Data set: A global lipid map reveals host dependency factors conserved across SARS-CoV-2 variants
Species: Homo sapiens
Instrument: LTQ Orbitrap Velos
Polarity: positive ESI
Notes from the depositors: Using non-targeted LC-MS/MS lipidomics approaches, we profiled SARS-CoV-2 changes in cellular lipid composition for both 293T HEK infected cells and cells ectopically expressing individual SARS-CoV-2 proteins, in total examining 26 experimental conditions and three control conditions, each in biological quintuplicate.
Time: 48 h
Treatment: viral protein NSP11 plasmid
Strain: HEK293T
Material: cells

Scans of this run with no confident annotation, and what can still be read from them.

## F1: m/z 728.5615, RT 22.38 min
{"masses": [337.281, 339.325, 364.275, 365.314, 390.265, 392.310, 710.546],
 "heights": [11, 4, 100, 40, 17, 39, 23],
 "label": ["", "", "", "", "C23H36NO4+", "", ""]}
Call: Best ion formula, uncertain: C41H79NO7P+. Class: Glycerophospholipids. This scan alone may not settle the call.

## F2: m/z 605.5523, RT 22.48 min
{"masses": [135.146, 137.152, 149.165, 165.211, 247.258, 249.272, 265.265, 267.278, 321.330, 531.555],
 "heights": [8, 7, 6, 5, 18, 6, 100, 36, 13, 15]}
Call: Best ion formula, uncertain: C39H73O4+. This scan alone may not settle the call. Much of the strong signal is not assigned to this ion.

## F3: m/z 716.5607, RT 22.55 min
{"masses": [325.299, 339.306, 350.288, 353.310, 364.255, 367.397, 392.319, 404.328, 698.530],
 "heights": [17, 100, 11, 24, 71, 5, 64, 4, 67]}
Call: Best ion formula, uncertain: C40H79NO7P+.

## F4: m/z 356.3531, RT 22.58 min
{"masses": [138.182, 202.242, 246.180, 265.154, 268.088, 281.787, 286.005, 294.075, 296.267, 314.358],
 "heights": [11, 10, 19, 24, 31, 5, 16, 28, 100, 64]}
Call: Best ion formula, uncertain: C22H46NO2+. Much of the strong signal is not assigned to this ion.

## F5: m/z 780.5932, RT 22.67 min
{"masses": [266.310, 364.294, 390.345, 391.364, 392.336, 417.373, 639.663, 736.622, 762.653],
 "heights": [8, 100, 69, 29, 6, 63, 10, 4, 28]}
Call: Best ion formula, uncertain: C45H83NO7P+. This scan alone may not settle the call.

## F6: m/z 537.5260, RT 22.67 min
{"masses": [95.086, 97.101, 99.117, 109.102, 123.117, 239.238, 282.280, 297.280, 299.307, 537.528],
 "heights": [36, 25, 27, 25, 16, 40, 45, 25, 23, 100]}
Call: Low-mass fragments fit 123.117 C9H15+, 109.102 C8H13+, 99.117 C7H15+, 97.101 C7H13+, 95.086 C7H11+.

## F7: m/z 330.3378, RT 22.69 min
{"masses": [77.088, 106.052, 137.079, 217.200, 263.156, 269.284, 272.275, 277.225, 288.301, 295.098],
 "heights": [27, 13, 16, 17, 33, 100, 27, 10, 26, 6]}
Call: Ion formula C20H44NO2+; adduct and structure open. Much of the strong signal is not assigned to this ion.

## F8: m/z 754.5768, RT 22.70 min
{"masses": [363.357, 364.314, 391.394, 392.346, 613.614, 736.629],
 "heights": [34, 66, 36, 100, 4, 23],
 "label": ["", "", "C27H51O+", "", "", ""]}
Call: Likely formula C43H80NO7P ([M+H]+, ion C43H81NO7P+). Class: Glycerophospholipids. This scan alone may not settle the call.

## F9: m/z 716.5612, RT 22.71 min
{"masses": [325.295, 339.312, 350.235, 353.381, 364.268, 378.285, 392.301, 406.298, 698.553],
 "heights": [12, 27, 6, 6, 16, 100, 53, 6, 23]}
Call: Best ion formula, uncertain: C40H79NO7P+.

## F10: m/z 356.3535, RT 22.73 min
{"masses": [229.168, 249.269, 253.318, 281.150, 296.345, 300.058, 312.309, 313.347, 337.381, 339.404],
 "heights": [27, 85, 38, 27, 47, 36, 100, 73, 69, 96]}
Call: Ion formula C22H46NO2+; adduct and structure open. Much of the strong signal is not assigned to this ion.

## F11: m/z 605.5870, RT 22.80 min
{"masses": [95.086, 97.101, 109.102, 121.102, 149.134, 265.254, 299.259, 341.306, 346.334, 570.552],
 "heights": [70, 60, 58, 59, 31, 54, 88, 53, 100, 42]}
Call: Reads as inorganic or metal-containing ion. This scan alone may not settle the call.

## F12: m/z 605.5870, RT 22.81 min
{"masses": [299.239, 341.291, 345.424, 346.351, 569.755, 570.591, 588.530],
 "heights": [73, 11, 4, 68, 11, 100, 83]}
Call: Reads as inorganic or metal-containing ion.

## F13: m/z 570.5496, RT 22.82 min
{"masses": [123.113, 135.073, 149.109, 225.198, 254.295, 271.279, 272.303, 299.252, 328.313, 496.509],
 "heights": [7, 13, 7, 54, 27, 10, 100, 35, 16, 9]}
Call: Best ion formula, uncertain: C35H72NO4+. This scan alone may not settle the call. Much of the strong signal is not assigned to this ion.

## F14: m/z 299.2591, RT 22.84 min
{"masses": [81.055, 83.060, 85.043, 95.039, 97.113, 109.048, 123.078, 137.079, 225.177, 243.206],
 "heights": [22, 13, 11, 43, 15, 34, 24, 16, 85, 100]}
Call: Ion formula C18H35O3+; adduct and structure open. This scan alone may not settle the call. Much of the strong signal is not assigned to this ion.

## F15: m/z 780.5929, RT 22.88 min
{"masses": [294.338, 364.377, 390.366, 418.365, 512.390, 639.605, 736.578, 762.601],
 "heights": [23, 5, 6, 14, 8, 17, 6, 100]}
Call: Best ion formula, uncertain: C45H83NO7P+. Much of the strong signal is not assigned to this ion.
